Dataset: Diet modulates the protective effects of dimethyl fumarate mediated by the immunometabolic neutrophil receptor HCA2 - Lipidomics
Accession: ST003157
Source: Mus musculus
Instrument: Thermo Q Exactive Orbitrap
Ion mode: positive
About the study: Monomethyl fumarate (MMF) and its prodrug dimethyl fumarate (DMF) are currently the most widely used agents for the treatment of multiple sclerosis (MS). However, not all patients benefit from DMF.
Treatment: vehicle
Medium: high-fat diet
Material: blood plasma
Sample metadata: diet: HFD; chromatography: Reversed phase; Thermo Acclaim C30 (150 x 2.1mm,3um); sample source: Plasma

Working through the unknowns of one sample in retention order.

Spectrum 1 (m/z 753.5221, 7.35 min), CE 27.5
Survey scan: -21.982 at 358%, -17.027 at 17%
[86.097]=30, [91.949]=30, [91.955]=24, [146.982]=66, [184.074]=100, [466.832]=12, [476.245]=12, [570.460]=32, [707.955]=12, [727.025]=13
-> Best ion formula, uncertain: C40H76NNaO8P+. Class: Glycerophospholipids. The selected precursor is its M+1 isotope peak.

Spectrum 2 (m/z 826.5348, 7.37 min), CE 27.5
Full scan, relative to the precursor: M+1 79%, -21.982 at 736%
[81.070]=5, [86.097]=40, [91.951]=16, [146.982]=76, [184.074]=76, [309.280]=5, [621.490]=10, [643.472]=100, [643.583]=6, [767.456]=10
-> Ion C46H78NNaO8P+, likely [M+Na]+ of C46H78NO8P; structure open. Class: Glycerophospholipids.
Annotated peaks: 81.070 C6H9+; 86.097 C5H12N+; 146.982 C2H5NaO4P+; 309.280 C20H37O2+; 643.583 C44H76NaO+ (C2H2NO7P lost)

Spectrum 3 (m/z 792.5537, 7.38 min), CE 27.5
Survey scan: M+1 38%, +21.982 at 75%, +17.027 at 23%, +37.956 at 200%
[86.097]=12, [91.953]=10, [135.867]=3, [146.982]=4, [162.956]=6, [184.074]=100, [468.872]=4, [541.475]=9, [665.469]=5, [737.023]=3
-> Best ion formula, uncertain: C45H79NO8P+.
Annotated peaks: 86.097 C5H12N+; 184.074 C5H15NO4P+; 541.475 C33H66O3P+; 665.469 C42H66O4P+ (C3H13NO4 lost)

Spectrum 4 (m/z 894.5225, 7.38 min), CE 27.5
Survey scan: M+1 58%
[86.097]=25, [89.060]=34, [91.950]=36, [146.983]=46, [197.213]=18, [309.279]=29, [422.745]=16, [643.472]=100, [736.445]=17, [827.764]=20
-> Low-mass fragments fit 89.060 C4H9O2+, 86.097 C5H12N+.

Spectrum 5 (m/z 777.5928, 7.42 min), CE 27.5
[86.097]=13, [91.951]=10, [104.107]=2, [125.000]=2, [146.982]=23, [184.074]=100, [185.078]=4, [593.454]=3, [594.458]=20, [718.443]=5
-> Ion C45H82N2O6P+, likely [M+H]+ of C45H81N2O6P; structure open. The spectrum may be mixed.
Annotated peaks: 86.097 C5H12N+; 184.074 C5H15NO4P+

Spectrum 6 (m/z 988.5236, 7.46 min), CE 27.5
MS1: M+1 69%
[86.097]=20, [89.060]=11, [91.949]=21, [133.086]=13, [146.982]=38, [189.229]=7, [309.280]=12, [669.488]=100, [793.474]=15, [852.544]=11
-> Low-mass fragments fit 89.060 C4H9O2+, 86.097 C5H12N+.

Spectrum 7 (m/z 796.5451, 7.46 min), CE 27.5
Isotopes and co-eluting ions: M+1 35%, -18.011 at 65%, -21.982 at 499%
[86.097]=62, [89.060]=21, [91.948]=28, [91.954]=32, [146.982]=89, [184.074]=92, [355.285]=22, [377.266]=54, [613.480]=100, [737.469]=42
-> Best ion formula, uncertain: C42H80NNaO9P+. The call may need more than this one scan.
Annotated peaks: 86.097 C5H12N+; 146.982 C2H5NaO4P+; 377.266 C21H38NaO4+; 737.469 C39H71NaO9P+ (C3H9N lost)

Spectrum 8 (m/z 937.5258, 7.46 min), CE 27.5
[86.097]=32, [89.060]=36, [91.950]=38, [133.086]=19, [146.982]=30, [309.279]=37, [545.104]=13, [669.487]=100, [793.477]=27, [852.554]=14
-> Low-mass fragments fit 89.060 C4H9O2+, 86.097 C5H12N+.
